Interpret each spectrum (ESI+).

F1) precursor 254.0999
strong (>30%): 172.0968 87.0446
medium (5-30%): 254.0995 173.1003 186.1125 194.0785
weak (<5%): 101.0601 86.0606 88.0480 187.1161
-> Tentatively 2-[acetyl(2-acetyloxyethyl)amino]ethyl acetate, CC(=O)OCCN(CCOC(C)=O)C(C)=O (C10H17NO5, [M+Na]+). Likely class: Carboxylic acids and derivatives. Confidence 0.65. RT = 423 s.
Peak formulas, by exact mass: 254.0995 C10H17NNaO5+ precursor; 186.1125 C9H16NO3+; 172.0968 C8H14NO3+; 101.0601 C5H9O2+; 87.0446 C4H7O2+
Chance of each structure for C10H17NO5 [M+Na]+: 2-[acetyl(2-acetyloxyethyl)amino]ethyl acetate, CC(=O)OCCN(CCOC(C)=O)C(C)=O 0.65; something else 0.35

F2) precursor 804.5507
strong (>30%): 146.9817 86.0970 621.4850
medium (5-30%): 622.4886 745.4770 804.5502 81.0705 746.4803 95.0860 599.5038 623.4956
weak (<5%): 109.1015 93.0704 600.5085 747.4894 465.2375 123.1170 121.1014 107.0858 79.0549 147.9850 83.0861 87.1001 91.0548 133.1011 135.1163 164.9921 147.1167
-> Tentatively the lipid PC 36:4 (C44H80NO8P, [M+Na]+). Confidence 0.60. RT = 424 s.
Peak formulas, by exact mass: 804.5502 C44H80NNaO8P+ precursor; 146.9817 C2H5NaO4P+; 109.1015 C8H13+; 95.0860 C7H11+; 86.0970 C5H12N+; 81.0705 C6H9+

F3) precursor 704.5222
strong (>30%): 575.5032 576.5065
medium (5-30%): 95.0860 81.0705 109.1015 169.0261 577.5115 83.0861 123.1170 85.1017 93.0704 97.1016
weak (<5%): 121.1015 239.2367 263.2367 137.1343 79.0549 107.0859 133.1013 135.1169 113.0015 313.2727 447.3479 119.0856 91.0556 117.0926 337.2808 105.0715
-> Ion formula C38H75NO8P+; adduct and structure open. Likely class: Glycerophospholipids. Confidence 0.97. RT = 425 s.
Peak formulas, by exact mass: 169.0261 C4H10O5P+; 123.1170 C9H15+; 121.1015 C9H13+; 109.1015 C8H13+; 97.1016 C7H13+; 95.0860 C7H11+; 93.0704 C7H9+; 85.1017 C6H13+; 83.0861 C6H11+; 81.0705 C6H9+

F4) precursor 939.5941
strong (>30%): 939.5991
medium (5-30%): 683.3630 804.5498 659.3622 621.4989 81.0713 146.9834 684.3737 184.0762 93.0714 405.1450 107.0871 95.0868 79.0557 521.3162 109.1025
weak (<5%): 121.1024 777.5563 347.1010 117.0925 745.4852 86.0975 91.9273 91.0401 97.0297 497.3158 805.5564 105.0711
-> No confident match or formula. RT = 425 s

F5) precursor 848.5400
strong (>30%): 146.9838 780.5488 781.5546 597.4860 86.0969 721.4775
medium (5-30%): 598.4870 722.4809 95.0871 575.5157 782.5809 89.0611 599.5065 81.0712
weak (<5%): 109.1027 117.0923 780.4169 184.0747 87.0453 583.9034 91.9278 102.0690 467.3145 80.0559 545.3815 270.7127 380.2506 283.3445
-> Best ion formula, uncertain: C45H80NNaO10P+. Another ion of the same compound would help confirm this. Confidence 0.79. RT = 425 s.
Peak formulas, by exact mass: 599.5065 C39H67O4+; 598.4870 C38H64NO4+; 146.9838 C4H4O4P+; 117.0923 C6H13O2+; 86.0969 C5H12N+; 81.0712 C6H9+

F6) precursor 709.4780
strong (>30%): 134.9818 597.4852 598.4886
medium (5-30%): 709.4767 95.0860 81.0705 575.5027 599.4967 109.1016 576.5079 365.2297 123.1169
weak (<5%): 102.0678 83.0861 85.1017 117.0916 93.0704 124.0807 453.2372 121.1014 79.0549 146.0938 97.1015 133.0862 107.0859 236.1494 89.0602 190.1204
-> [M+Na]+ of C38H71O8P; a weak lead is CCCCCC=CCC=CCCCCCCCCCC(=O)OC(COC(=O)CCCCCCCCCCCCC)COP(=O)(O)OC or something close to it. Likely class: Glycerophospholipids. Confidence 0.52. RT = 426 s.
Peak formulas, by exact mass: 709.4767 C38H71NaO8P+ precursor; 575.5027 C35H68NaO4+; 134.9818 CH5NaO4P+; 123.1169 C9H15+; 117.0916 C6H13O2+; 109.1016 C8H13+; 95.0860 C7H11+; 93.0704 C7H9+; 85.1017 C6H13+; 83.0861 C6H11+; 81.0705 C6H9+
Chance of each structure for C38H71O8P [M+Na]+: CCCCCC=CCC=CCCCCCCCC(=O)OC(COC(=O)CCCCCCCCCCCCCCC)COP(=O)(O)OC 0.21; CCCC=CCC=CCCCCCCCC(=O)OC(COC(=O)CCCCCCCCCCCCCCCCC)COP(=O)(O)OC 0.04; CCCCCC=CCC=CCCCCCCCCCC(=O)OC(COC(=O)CCCCCCCCCCCCC)COP(=O)(O)OC 0.03; CCCCCCC=CCC=CCCCCCCCC(=O)OC(COC(=O)CCCCCCCCCCCCCC)COP(=O)(O)OC 0.03; something else 0.69

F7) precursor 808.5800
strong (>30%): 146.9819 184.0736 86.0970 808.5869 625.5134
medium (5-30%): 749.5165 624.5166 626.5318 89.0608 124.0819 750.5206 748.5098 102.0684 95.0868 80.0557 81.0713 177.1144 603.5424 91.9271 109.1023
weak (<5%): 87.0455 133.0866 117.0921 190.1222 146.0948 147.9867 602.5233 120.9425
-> Best ion formula, uncertain: C44H84NNaO8P+. Likely class: Glycerophospholipids. Confidence 0.77. RT = 426 s.
Peak formulas, by exact mass: 808.5869 C44H84NNaO8P+ precursor; 146.9819 C2H5NaO4P+; 146.0948 C8H13NNa+; 117.0921 C6H13O2+; 109.1023 C8H13+; 95.0868 C7H11+; 86.0970 C5H12N+

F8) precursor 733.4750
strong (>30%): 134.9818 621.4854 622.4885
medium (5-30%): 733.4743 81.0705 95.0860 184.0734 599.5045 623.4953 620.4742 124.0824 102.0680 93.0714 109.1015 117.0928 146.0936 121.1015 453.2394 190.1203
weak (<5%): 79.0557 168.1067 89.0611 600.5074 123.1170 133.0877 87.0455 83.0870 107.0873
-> [M+Na]+ of C40H71O8P; a weak lead is CCCCCC=CCC=CCCCCCCCC(=O)OCC(COP(=O)(O)OC)OC(=O)CCCCCCCC=CCC=CCCCCC or something close to it. A better scan would help confirm this. Confidence 0.57. RT = 427 s.
Peak formulas, by exact mass: 733.4743 C40H71NaO8P+ precursor; 453.2394 C22H39NaO6P+; 184.0734 C9H12O4+•; 134.9818 CH5NaO4P+; 123.1170 C9H15+; 121.1015 C9H13+; 109.1015 C8H13+; 95.0860 C7H11+; 81.0705 C6H9+
Chance of each structure for C40H71O8P [M+Na]+: CCCCCC=CCC=CCCCCCCCC(=O)OCC(COP(=O)(O)OC)OC(=O)CCCCCCCC=CCC=CCCCCC 0.57; CCC=CCC=CCC=CCCCCCCCCCC(=O)OC(COC(=O)CCCCCCCC=CCCCCCC)COP(=O)(O)OC 0.03; something else 0.40

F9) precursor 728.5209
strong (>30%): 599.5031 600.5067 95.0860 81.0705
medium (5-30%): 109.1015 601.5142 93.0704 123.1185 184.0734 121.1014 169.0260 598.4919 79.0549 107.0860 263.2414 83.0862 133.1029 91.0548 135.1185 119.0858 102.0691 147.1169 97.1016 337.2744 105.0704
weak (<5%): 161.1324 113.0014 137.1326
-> Best ion formula, uncertain: C40H75NO8P+. Confidence 0.85. RT = 428 s.
Peak formulas, by exact mass: 337.2744 C21H37O3+; 184.0734 C5H15NO4P+; 169.0260 C4H10O5P+; 161.1324 C12H17+; 147.1169 C11H15+; 121.1014 C9H13+; 119.0858 C9H11+; 109.1015 C8H13+; 107.0860 C8H11+; 105.0704 C8H9+; 97.1016 C7H13+; 95.0860 C7H11+; 93.0704 C7H9+; 91.0548 C7H7+; 83.0862 C6H11+; 81.0705 C6H9+; 79.0549 C6H7+

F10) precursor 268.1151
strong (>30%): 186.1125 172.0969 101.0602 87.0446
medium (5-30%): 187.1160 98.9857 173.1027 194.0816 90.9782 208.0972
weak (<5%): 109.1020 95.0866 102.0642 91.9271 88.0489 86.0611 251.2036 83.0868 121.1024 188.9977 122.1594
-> Likely formula C11H19NO5 ([M+Na]+, ion C11H19NNaO5+). Another ion of the same compound would help confirm this. Confidence 0.75. RT = 428 s.
Peak formulas, by exact mass: 208.0972 C11H14NO3+; 194.0816 C10H12NO3+; 186.1125 C9H16NO3+; 172.0969 C8H14NO3+; 101.0602 C5H9O2+; 87.0446 C4H7O2+

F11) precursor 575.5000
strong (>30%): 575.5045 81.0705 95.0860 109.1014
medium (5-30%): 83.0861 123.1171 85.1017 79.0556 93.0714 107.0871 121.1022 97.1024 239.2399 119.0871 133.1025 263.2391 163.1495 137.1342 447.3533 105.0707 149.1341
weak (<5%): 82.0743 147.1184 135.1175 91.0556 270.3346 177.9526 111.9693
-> Fragments with one fitting formula: 135.1175 C10H15+, 123.1171 C9H15+, 121.1022 C9H13+, 109.1014 C8H13+, 105.0707 C8H9+, 95.0860 C7H11+, 85.1017 C6H13+, 83.0861 C6H11+, 81.0705 C6H9+. Candidate ion formulas, none certain: C32H67N2O6+ 0.25. RT = 429 s

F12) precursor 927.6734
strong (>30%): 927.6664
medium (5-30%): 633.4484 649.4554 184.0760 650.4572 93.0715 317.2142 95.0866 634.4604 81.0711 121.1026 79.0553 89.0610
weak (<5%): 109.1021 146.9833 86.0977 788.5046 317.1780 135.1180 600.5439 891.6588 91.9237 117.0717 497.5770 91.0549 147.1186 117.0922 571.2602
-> Fragments with one fitting formula: 135.1180 C10H15+, 109.1021 C8H13+, 91.0549 C7H7+. Often a marker: 91.0549 (benzyl or tropylium); isomers are possible. RT = 429 s

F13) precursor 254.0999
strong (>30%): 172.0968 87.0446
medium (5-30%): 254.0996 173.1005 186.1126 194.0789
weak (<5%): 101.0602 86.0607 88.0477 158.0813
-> Tentatively 2-[acetyl(2-acetyloxyethyl)amino]ethyl acetate, CC(=O)OCCN(CCOC(C)=O)C(C)=O (C10H17NO5, [M+Na]+). Confidence 0.65. RT = 429 s.
Peak formulas, by exact mass: 254.0996 C10H17NNaO5+ precursor; 194.0789 C8H13NNaO3+; 186.1126 C9H16NO3+; 172.0968 C8H14NO3+; 87.0446 C4H7O2+
Chance of each structure for C10H17NO5 [M+Na]+: 2-[acetyl(2-acetyloxyethyl)amino]ethyl acetate, CC(=O)OCCN(CCOC(C)=O)C(C)=O 0.65; something else 0.35

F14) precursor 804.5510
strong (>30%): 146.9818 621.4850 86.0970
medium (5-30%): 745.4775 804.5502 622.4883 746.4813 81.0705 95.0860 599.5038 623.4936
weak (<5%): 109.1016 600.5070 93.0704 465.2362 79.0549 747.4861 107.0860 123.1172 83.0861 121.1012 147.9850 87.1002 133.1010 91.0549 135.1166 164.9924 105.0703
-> Tentatively the lipid PC 36:4 (C44H80NO8P, [M+Na]+). Confidence 0.60. RT = 430 s.
Peak formulas, by exact mass: 804.5502 C44H80NNaO8P+ precursor; 146.9818 C2H5NaO4P+; 109.1016 C8H13+; 95.0860 C7H11+; 93.0704 C7H9+; 86.0970 C5H12N+; 81.0705 C6H9+

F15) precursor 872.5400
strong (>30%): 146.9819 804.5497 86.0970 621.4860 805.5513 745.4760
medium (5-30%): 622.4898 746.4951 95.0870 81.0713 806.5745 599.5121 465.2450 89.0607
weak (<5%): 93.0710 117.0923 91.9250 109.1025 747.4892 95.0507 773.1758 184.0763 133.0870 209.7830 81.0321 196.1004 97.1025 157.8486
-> Fragments with one fitting formula: 89.0607 C4H9O2+, 86.0970 C5H12N+. Often a marker: 86.0970 (leucine or isoleucine immonium); isomers are possible. RT = 431 s

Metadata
Sample origin: Zea mays
Instrument: Q-Exactive
Health: healthy
Method: Q-Exactive LC-MS/MS
Project: 3D-Maize I
